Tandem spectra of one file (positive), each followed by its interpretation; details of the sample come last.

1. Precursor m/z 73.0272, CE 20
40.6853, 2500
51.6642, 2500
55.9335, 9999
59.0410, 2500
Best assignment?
Best ion formula, uncertain: C3H5O2+. Possibly formed in the source. Much of the strong signal is not assigned to this ion. The spectrum may be mixed. tR 29.6 min.

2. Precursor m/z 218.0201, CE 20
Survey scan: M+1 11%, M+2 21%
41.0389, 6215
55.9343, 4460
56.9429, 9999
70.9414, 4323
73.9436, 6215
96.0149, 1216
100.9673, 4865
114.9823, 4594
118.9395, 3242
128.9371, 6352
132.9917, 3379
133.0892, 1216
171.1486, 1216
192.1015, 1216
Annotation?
Likely inorganic or metal-containing ion. tR 29.7 min.

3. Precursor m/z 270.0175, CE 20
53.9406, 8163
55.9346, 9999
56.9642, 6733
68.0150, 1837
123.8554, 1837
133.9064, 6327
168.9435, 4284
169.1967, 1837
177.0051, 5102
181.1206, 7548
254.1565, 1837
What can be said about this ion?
Likely inorganic or metal-containing ion. tR 29.7 min.

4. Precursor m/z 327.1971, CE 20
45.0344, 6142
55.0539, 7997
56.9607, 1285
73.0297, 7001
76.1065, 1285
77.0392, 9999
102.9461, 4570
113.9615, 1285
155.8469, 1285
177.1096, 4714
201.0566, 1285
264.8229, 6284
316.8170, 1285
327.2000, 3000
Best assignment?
Fragments with one fitting formula: 73.0297 C3H5O2+, 55.0539 C4H7+, 45.0344 C2H5O+. Formula candidates: C14H31O8+ (score 0.16, explains 51%). tR 29.7 min.

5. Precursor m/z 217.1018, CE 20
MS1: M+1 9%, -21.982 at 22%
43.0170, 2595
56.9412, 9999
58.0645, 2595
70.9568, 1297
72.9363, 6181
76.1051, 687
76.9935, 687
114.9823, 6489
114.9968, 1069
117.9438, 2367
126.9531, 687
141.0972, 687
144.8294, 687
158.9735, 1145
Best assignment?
Likely inorganic or metal-containing ion. This scan alone may not settle the call. tR 29.7 min.

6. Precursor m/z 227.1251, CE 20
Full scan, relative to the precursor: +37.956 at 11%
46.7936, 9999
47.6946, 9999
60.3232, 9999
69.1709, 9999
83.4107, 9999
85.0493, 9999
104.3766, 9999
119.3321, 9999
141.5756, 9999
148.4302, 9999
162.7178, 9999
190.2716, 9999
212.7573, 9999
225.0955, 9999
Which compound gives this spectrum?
Best ion formula, uncertain: C12H19O4+. This scan alone may not settle the call. Much of the strong signal is not assigned to this ion. tR 29.7 min.

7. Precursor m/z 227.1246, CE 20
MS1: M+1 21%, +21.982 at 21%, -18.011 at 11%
41.0381, 6664 = C3H5+
45.0321, 4357 = C2H5O+
46.0631, 7436
51.0216, 9999 = C4H3+
57.0710, 5258 = C4H9+
99.8975, 1153
128.0589, 5000
133.0312, 1153
135.8742, 1153
137.0051, 1153
169.0210, 1153
184.9436, 5639
211.2378, 1153
Identity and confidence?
Best ion formula, uncertain: C12H19O4+. This scan alone may not settle the call. tR 29.7 min.
Chance of each structure for C12H18O4 [M+H]+: 0.19 1,3-Butyleneglycol dimethacrylate, C=C(C)C(=O)OCCC(C)OC(=O)C(=C)C | 0.04 COC(=O)C1C2CCC(C2)C1(C)C(=O)OC | 0.77 other

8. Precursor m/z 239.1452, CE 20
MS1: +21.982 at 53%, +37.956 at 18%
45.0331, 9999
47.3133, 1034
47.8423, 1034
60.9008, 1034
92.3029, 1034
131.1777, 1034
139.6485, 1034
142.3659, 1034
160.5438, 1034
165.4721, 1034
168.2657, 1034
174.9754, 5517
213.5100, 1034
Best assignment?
Composition C10H23O6+; not identified further. This scan alone may not settle the call. Much of the strong signal is not assigned to this ion. tR 29.7 min.

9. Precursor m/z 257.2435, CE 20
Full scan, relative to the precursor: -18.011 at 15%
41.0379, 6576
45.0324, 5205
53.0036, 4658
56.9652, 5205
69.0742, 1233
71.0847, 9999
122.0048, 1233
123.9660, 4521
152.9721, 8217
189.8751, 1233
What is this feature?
Fragments with one fitting formula: 45.0324 C2H5O+, 41.0379 C3H5+. tR 29.7 min.

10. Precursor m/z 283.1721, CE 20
41.0377, 1345 = C3H5+
41.0450, 818
45.0328, 9999 = C2H5O+
45.0416, 1286
55.0528, 1842 = C4H7+
69.0714, 1988 = C5H9+
99.0775, 1608
133.0814, 848
165.9943, 1023
206.8570, 1082
Annotation?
Best ion formula, uncertain: C12H27O7+. This scan alone may not settle the call. The spectrum may be mixed. tR 29.8 min.
Chance of each structure for C12H26O7 [M+H]+: 0.28 Hexaethylene glycol, OCCOCCOCCOCCOCCOCCO | 0.72 other

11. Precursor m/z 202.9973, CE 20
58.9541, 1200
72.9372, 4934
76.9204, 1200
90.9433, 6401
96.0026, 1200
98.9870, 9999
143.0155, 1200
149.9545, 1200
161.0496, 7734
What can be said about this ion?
Likely inorganic or metal-containing ion. tR 29.8 min.

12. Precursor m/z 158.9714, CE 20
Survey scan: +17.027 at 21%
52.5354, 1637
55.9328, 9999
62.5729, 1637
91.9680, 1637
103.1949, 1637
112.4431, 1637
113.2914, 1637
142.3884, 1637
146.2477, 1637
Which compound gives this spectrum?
Reads as iron adduct ion (FeC4H7O3+). This scan alone may not settle the call. tR 29.8 min.

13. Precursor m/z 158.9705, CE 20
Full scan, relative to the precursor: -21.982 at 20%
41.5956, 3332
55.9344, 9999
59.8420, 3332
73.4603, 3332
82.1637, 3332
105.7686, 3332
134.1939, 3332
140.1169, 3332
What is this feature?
Reads as iron adduct ion (FeC4H7O3+). This scan alone may not settle the call. tR 29.8 min.

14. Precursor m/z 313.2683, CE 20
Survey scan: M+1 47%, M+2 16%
45.0327, 9999 = C2H5O+
59.9466, 570
78.9671, 570
83.0196, 2405
83.0840, 2088 = C6H11+
132.9731, 570
133.9446, 2025
156.9949, 633
159.0175, 1393
174.0062, 570
181.2283, 570
198.9298, 2279
245.1816, 570
255.0161, 2468
Best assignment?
Best ion formula, uncertain: C19H37O3+. This scan alone may not settle the call. tR 29.8 min.

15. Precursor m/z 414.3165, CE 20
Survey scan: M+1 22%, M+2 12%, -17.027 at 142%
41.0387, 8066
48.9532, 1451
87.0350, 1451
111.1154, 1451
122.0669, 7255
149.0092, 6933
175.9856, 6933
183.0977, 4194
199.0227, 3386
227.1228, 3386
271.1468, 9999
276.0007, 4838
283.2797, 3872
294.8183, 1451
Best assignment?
Fragments with one fitting formula: 111.1154 C8H15+, 41.0387 C3H5+. tR 29.8 min.

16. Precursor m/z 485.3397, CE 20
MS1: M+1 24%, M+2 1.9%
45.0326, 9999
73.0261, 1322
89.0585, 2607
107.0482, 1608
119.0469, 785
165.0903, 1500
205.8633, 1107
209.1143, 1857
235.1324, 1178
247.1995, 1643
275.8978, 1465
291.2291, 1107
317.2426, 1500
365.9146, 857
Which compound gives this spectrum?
Fragments with one fitting formula: 89.0585 C4H9O2+, 45.0326 C2H5O+. Often a marker: 89.0585 (polyethylene glycol unit); isomers are possible. Formula candidates: C26H49N2O4S+ (score 0.09, explains 67%). tR 29.9 min.

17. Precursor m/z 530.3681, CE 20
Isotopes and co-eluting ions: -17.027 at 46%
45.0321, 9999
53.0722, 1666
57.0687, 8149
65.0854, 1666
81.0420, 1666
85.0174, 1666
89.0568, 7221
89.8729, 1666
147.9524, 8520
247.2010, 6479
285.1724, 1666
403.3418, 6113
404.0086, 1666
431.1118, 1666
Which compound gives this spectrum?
Fragments with one fitting formula: 57.0687 C4H9+, 45.0321 C2H5O+. tR 29.9 min.

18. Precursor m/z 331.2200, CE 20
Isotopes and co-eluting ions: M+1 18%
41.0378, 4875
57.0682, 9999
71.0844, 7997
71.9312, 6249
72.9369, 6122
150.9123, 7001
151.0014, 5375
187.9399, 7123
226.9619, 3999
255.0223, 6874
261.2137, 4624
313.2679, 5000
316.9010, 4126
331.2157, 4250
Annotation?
Best ion formula, uncertain: C16H31N2O5+. The call may need more than this one scan. Much of the strong signal is not assigned to this ion. tR 29.9 min.

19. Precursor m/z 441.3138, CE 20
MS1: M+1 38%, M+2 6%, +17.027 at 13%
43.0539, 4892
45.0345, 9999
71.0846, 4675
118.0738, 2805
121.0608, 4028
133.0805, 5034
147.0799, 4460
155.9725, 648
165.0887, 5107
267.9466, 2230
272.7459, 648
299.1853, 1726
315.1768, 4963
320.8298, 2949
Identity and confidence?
Fragments with one fitting formula: 71.0846 C5H11+, 45.0345 C2H5O+, 43.0539 C3H7+. tR 29.9 min.

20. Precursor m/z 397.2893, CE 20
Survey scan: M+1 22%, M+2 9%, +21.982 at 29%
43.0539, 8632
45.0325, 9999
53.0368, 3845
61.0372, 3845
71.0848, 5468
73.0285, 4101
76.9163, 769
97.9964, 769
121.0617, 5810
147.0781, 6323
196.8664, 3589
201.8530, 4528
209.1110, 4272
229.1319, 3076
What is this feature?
Fragments with one fitting formula: 73.0285 C3H5O2+, 71.0848 C5H11+, 45.0325 C2H5O+, 43.0539 C3H7+. tR 29.9 min.

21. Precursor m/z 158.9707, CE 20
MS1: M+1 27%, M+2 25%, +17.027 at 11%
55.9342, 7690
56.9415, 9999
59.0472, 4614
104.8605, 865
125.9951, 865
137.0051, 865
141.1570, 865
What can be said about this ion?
Likely inorganic or metal-containing ion. This scan alone may not settle the call. tR 29.9 min.

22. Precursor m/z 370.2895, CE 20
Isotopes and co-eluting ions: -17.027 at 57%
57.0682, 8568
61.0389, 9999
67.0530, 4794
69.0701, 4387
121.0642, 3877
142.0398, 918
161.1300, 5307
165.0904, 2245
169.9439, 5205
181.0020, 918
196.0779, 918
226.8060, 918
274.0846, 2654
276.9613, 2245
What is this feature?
Fragments with one fitting formula: 69.0701 C5H9+, 57.0682 C4H9+. tR 30.0 min.

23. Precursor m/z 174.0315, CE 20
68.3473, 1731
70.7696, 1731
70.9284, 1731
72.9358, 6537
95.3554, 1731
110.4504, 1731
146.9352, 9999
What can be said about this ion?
Best ion formula, uncertain: C5H8N3O2S+. Much of the strong signal is not assigned to this ion. tR 30.0 min.

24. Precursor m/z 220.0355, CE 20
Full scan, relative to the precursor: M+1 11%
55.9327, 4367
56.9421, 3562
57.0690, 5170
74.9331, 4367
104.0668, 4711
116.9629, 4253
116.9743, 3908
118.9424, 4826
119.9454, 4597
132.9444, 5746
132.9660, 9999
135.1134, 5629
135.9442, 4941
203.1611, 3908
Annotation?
Likely inorganic or metal-containing ion. tR 30.0 min.

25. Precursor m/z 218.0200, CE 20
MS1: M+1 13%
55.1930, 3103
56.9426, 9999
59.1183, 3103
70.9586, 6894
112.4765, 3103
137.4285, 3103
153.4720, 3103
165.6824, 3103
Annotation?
Likely inorganic or metal-containing ion. This scan alone may not settle the call. tR 30.0 min.

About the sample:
Sample origin: Homo sapiens
Acquired on: Bruker TIMS tof MS
Extract: FASP filtrate
Material: urine
Sample metadata: chromatography: Reversed phase; Bruker Intensity Solo 1.8 C18-2 (2.1 × 100 mm 1.8 μm 90 Å); sample source: Urine
Title: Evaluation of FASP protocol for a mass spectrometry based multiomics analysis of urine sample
